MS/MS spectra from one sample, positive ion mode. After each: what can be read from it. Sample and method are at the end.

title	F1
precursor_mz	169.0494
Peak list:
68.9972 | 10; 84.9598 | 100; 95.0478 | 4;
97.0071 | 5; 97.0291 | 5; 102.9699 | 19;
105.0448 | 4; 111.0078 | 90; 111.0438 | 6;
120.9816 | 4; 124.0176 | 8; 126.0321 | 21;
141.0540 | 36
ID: Ion formula C8H9O4+; adduct and structure open. Likely class: Organooxygen compounds. tR 89 s.
Peak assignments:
68.9972: C3HO2+
95.0478: C6H7O+
97.0291: C5H5O2+
111.0078: C5H3O3+
111.0438: C6H7O2+
141.0540: C7H9O3+

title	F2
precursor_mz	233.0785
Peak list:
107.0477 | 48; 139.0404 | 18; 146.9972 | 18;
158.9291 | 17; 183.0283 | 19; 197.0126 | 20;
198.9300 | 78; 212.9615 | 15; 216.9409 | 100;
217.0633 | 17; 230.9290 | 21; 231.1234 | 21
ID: Tentative composition C11H14NaO4+. This ion alone may not settle the call. Some main peaks are unassigned, so the spectrum may be mixed. tR 88 s.

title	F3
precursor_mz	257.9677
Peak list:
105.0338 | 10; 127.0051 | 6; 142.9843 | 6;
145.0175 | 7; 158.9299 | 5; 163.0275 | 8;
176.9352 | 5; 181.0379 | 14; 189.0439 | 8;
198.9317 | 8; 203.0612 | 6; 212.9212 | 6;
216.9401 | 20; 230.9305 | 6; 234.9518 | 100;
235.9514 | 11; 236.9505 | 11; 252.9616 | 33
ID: Likely inorganic or metal-containing ion. tR 72 s.

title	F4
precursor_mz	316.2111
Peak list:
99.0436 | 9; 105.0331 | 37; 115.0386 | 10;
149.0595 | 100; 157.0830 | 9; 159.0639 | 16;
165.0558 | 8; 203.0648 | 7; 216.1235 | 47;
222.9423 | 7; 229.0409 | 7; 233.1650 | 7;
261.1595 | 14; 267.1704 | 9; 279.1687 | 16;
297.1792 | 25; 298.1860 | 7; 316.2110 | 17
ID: [M+H]+ of C16H29NO5; a weak lead is COC(=O)CCC(=O)OCCN1C(C)(C)CC(O)CC1(C)C or something close to it. A better scan would help confirm this. tR 76 s.
Ranked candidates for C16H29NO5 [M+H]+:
COC(=O)CCC(=O)OCCN1C(C)(C)CC(O)CC1(C)C (33%)
C=C(CC(=O)OC)OOCCN1C(C)(C)CC(O)CC1(C)C (6%)
COC(=O)CCC(=O)OCCN1C(C)(C)CCC(O)C1(C)C (4%)
not listed (57%)
Peak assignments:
99.0436: C5H7O2+
105.0331: C7H5O+
115.0386: C5H7O3+
149.0595: C9H9O2+
159.0639: C7H11O4+
165.0558: C9H9O3+
216.1235: C10H18NO4+
316.2110: C16H30NO5+ (precursor)

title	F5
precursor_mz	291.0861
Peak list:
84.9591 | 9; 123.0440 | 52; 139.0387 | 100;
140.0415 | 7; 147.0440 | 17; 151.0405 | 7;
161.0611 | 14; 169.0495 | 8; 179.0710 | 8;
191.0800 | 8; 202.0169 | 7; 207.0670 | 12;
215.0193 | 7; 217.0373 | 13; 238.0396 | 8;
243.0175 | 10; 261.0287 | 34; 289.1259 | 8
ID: [M+H]+ of C15H14O6; a weak lead is epicatechin, Oc1cc(O)c2c(c1)OC(c1ccc(O)c(O)c1)C(O)C2 or something close to it. Likely class: Flavonoids. tR 106 s.
Ranked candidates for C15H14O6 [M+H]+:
epicatechin, Oc1cc(O)c2c(c1)OC(c1ccc(O)c(O)c1)C(O)C2 (36%)
3`,4,4`,5,7-Pentahydroxyflavan, Oc1cc(O)c2c(c1)OC(c1ccc(O)c(O)c1)CC2O (4%)
2-(2,3-dihydroxyphenyl)-3,4-dihydro-2H-chromene-3,5,7-triol, Oc1cc(O)c2c(c1)OC(c1cccc(O)c1O)C(O)C2 (3%)
not listed (57%)
Peak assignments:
123.0440: C7H7O2+
139.0387: C7H7O3+
147.0440: C9H7O2+
151.0405: C8H7O3+
161.0611: C10H9O2+
169.0495: C8H9O4+
179.0710: C10H11O3+
207.0670: C11H11O4+

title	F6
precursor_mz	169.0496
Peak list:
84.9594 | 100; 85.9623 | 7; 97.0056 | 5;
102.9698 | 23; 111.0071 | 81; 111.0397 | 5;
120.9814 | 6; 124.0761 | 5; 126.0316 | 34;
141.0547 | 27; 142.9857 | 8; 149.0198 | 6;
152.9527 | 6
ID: Ion formula C8H9O4+; adduct and structure open. Likely class: Organooxygen compounds. tR 88 s.
Peak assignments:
111.0071: C5H3O3+
141.0547: C7H9O3+

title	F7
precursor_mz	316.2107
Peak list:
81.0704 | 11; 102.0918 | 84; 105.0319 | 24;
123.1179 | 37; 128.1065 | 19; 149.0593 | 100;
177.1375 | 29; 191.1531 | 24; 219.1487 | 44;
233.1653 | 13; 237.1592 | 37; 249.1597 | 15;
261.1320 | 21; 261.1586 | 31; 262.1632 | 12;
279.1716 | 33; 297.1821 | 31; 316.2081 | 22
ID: Likely formula C16H29NO5 ([M+H]+, ion C16H30NO5+). A better scan would help confirm this. tR 123 s.
Ranked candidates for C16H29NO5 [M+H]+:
COC(=O)CCC(=O)OCCN1C(C)(C)CC(O)CC1(C)C (15%)
COC(=O)CCC(=O)OC1CC(C)(C)N(CCO)C(C)(C)C1 (in silico) (4%)
not listed (81%)
Peak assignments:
81.0704: C6H9+
102.0918: C5H12NO+
105.0319: C7H5O+
123.1179: C9H15+
128.1065: C7H14NO+
149.0593: C9H9O2+

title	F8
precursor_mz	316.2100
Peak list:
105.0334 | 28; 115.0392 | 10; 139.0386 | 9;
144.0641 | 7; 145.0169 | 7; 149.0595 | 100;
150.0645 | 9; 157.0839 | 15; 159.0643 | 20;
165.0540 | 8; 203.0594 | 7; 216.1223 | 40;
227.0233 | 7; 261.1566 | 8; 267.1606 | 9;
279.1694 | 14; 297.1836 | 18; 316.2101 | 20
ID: Tentative composition C16H30NO5+. A better scan would help confirm this. tR 75 s.
Ranked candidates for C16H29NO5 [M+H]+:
COC(=O)CCC(=O)OCCN1C(C)(C)CC(O)CC1(C)C (22%)
C=C(CC(=O)OC)OOCCN1C(C)(C)CC(O)CC1(C)C (4%)
COC(=O)CCC(=O)OCCN1C(C)(C)CCC(O)C1(C)C (3%)
not listed (71%)
Peak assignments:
105.0334: C7H5O+
115.0392: C5H7O3+
139.0386: C7H7O3+
144.0641: C6H10NO3+
149.0595: C9H9O2+
157.0839: C8H13O3+
159.0643: C7H11O4+
165.0540: C9H9O3+
216.1223: C10H18NO4+
267.1606: C15H23O4+
316.2101: C16H30NO5+ (precursor)

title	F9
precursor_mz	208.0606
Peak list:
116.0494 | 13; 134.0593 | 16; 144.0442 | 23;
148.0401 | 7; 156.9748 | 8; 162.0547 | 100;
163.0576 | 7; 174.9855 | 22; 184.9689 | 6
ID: Likely formula C10H9NO4 ([M+H]+, ion C10H10NO4+). Likely class: Indoles and derivatives. A better scan would help confirm this. tR 92 s.
Ranked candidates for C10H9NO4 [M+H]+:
2-(7-hydroxy-2-oxo-1,3-dihydroindol-3-yl)acetic acid, O=C(O)CC1C(=O)Nc2c(O)cccc21 (12%)
2-(6-hydroxy-2-oxo-1,3-dihydroindol-3-yl)acetic acid, O=C(O)CC1C(=O)Nc2cc(O)ccc21 (4%)
2-(5-hydroxy-2-oxo-1,3-dihydroindol-3-yl)acetic acid, O=C(O)CC1C(=O)Nc2ccc(O)cc21 (in silico) (3%)
not listed (81%)
Peak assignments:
116.0494: C8H6N+
134.0593: C8H8NO+
144.0442: C9H6NO+
148.0401: C8H6NO2+
162.0547: C9H8NO2+

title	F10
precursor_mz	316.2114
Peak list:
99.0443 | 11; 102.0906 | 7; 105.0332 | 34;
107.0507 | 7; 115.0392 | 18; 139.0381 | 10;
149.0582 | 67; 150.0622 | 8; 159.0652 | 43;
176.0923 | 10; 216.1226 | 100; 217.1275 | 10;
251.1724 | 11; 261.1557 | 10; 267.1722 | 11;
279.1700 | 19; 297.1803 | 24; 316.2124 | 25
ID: [M+H]+ of C16H29NO5; a weak lead is COC(=O)CCC(=O)OCCN1C(C)(C)CC(O)CC1(C)C or something close to it. tR 90 s.
Ranked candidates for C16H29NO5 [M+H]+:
COC(=O)CCC(=O)OCCN1C(C)(C)CC(O)CC1(C)C (41%)
C=C(CC(=O)OC)OOCCN1C(C)(C)CC(O)CC1(C)C (7%)
COC(=O)CCC(=O)OCCN1C(C)(C)CCC(O)C1(C)C (5%)
not listed (47%)
Peak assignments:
99.0443: C5H7O2+
102.0906: C5H12NO+
105.0332: C7H5O+
107.0507: C7H7O+
115.0392: C5H7O3+
139.0381: C7H7O3+
149.0582: C9H9O2+
159.0652: C7H11O4+
176.0923: C7H14NO4+
216.1226: C10H18NO4+
316.2124: C16H30NO5+ (precursor)

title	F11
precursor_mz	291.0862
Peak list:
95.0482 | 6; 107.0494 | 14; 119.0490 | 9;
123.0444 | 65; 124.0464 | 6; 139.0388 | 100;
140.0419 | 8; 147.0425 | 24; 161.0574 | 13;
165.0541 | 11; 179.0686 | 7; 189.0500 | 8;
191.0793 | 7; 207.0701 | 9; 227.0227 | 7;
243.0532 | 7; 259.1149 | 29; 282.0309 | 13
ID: Likely epicatechin, Oc1cc(O)c2c(c1)OC(c1ccc(O)c(O)c1)C(O)C2 (C15H14O6, [M+H]+). tR 88 s.
Ranked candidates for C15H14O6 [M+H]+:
epicatechin, Oc1cc(O)c2c(c1)OC(c1ccc(O)c(O)c1)C(O)C2 (78%)
not listed (22%)
Peak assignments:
95.0482: C6H7O+
107.0494: C7H7O+ hydroxybenzyl
119.0490: C8H7O+
123.0444: C7H7O2+
139.0388: C7H7O3+
147.0425: C9H7O2+
165.0541: C9H9O3+
179.0686: C10H11O3+

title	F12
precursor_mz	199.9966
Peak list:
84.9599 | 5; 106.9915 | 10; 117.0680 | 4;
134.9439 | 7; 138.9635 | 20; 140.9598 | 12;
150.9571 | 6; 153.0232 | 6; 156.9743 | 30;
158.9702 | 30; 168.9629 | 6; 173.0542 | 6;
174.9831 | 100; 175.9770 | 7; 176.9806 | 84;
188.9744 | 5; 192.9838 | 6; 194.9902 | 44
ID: Likely inorganic or metal-containing ion. tR 107 s.

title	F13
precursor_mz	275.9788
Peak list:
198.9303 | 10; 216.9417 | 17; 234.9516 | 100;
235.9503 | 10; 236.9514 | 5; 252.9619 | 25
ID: Likely inorganic or metal-containing ion. tR 118 s.

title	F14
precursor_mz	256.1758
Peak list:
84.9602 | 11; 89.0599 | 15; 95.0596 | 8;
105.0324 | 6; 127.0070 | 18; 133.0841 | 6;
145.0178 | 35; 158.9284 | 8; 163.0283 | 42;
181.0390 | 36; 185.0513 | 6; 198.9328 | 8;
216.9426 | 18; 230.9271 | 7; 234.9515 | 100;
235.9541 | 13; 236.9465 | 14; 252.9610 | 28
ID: Tentative composition C10H26NO6+. Some main peaks are unassigned, so the spectrum may be mixed. tR 68 s.

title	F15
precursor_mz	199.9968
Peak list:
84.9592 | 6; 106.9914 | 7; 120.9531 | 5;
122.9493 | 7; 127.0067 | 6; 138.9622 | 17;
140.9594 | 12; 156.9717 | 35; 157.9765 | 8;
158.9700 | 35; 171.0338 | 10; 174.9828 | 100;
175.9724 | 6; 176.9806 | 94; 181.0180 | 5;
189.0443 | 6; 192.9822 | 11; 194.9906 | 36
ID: Likely inorganic or metal-containing ion. tR 114 s.

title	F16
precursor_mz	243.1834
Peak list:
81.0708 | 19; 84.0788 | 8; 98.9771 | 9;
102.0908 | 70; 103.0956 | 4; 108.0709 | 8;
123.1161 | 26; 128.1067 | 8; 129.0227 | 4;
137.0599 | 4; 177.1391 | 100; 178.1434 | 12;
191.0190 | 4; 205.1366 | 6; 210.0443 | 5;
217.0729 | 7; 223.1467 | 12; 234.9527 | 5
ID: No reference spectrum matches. No formula scored well. Fragments with one fitting formula: 84.0788 C5H10N+, 81.0708 C6H9+. tR 102 s.

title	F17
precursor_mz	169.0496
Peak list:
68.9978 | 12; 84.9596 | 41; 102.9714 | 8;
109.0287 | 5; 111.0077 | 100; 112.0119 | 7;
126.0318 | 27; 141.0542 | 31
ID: Tentatively 2,6-Dimethoxyquinone, COC1=CC(=O)C=C(OC)C1=O (C8H8O4, [M+H]+). Likely class: Organooxygen compounds. tR 97 s.
Ranked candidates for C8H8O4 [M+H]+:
2,6-Dimethoxyquinone, COC1=CC(=O)C=C(OC)C1=O (60%)
2,5-Dimethoxy-1,4-benzoquinone, COC1=CC(=O)C(OC)=CC1=O (14%)
4,5-dimethoxycyclohexa-3,5-diene-1,2-dione, COC1=CC(=O)C(=O)C=C1OC (5%)
3,5-dimethoxycyclohexa-3,5-diene-1,2-dione, COC1=CC(=O)C(=O)C(OC)=C1 (4%)
not listed (17%)
Peak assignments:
68.9978: C3HO2+
109.0287: C6H5O2+
111.0077: C5H3O3+
141.0542: C7H9O3+

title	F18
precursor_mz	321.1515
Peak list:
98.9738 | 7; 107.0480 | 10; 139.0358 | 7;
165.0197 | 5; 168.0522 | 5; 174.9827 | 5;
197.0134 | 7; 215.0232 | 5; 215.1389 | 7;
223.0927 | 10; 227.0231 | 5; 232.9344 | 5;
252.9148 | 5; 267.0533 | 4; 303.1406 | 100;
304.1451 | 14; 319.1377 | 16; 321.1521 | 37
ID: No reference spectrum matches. No formula scored well. Precursor loses H2O to 303.1406. tR 83 s.

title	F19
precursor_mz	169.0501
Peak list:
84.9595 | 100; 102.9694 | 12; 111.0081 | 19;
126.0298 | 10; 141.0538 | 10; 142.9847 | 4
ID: Ion formula C8H9O4+; adduct and structure open. Some main peaks are unassigned, so the spectrum may be mixed. tR 82 s.

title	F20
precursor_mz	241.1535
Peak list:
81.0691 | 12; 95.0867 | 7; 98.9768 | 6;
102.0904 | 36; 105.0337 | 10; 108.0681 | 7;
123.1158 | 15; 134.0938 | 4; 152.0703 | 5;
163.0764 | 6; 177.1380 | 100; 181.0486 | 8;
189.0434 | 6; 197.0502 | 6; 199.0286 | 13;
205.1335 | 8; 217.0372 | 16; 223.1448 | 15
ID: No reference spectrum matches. Ranked ion formulas (unconfirmed): C12H21N2O3+ (score 0.77, explains 67%). Top candidate: [M+H]+ of C12H20N2O3. Under C12H21N2O3+: fragments: 223.1448 C12H19N2O2+, 205.1335 C12H17N2O+, 177.1380 C11H17N2+, 163.0764 C10H11O2+, 152.0703 C8H10NO2+, 123.1158 C9H15+, 105.0337 C7H5O+, 102.0904 C5H12NO+, 95.0867 C7H11+, 81.0691 C6H9+. Precursor loses CH2O2 + H2O to 177.1380. tR 103 s.

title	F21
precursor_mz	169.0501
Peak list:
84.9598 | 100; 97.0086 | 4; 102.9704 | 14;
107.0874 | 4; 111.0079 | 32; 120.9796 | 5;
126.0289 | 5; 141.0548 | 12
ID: Ion formula C8H9O4+; adduct and structure open. Some main peaks are unassigned, so the spectrum may be mixed. tR 83 s.

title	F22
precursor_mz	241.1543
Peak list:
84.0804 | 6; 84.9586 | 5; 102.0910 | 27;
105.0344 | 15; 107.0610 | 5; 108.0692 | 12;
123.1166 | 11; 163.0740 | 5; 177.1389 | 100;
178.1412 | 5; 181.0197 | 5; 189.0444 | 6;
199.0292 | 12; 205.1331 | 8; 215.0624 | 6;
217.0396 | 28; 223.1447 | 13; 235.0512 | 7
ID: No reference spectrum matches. Ranked ion formulas (unconfirmed): C12H21N2O3+ (score 0.77, explains 63%). Top candidate: [M+H]+ of C12H20N2O3. Under C12H21N2O3+: main product ions: 223.1447 C12H19N2O2+, 205.1331 C12H17N2O+, 177.1389 C11H17N2+, 163.0740 C10H11O2+, 123.1166 C9H15+, 107.0610 C6H7N2+, 105.0344 C7H5O+, 102.0910 C5H12NO+, 84.0804 C5H10N+. Precursor loses H2O to 223.1447, CH2O2 + H2O to 177.1389. tR 109 s.

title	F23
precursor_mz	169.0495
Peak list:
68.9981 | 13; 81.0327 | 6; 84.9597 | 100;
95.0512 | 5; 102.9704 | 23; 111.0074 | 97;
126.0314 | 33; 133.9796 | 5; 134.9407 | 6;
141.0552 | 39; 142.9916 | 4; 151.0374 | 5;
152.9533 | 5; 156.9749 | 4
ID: Likely formula C8H8O4 ([M+H]+, ion C8H9O4+). Likely class: Organooxygen compounds. A better scan would help confirm this. tR 115 s.
Ranked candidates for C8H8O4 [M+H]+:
2,6-Dimethoxyquinone, COC1=CC(=O)C=C(OC)C1=O (30%)
2,5-Dimethoxy-1,4-benzoquinone, COC1=CC(=O)C(OC)=CC1=O (13%)
3,5-dimethoxycyclohexa-3,5-diene-1,2-dione, COC1=CC(=O)C(=O)C(OC)=C1 (5%)
4,5-dimethoxycyclohexa-3,5-diene-1,2-dione, COC1=CC(=O)C(=O)C=C1OC (4%)
2,3-Dimethoxy-1,4-benzoquinone, COC1=C(OC)C(=O)C=CC1=O (3%)
not listed (45%)
Peak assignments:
68.9981: C3HO2+
81.0327: C5H5O+
111.0074: C5H3O3+
141.0552: C7H9O3+
151.0374: C8H7O3+

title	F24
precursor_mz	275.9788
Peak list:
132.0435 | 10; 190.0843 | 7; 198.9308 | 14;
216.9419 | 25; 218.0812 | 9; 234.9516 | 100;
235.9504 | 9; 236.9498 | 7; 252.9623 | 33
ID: Likely inorganic or metal-containing ion. tR 80 s.

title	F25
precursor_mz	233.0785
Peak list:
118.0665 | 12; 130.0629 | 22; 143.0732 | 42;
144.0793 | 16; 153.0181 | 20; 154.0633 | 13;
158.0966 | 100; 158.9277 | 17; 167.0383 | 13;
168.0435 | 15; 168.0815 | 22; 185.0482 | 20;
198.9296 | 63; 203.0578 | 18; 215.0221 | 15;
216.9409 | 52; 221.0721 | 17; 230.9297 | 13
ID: Tentative composition C11H14NaO4+. This ion alone may not settle the call. Some main peaks are unassigned, so the spectrum may be mixed. tR 120 s.

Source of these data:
Sample origin: Homo sapiens
MS platform: impact
Sample metadata: extract: methanol-water (1:1); method: C18 reverse phase, positive ESI, Bruker Maxis Impact; clinical group: healthy; material: feces
Project: SEED Grants - - Fecal
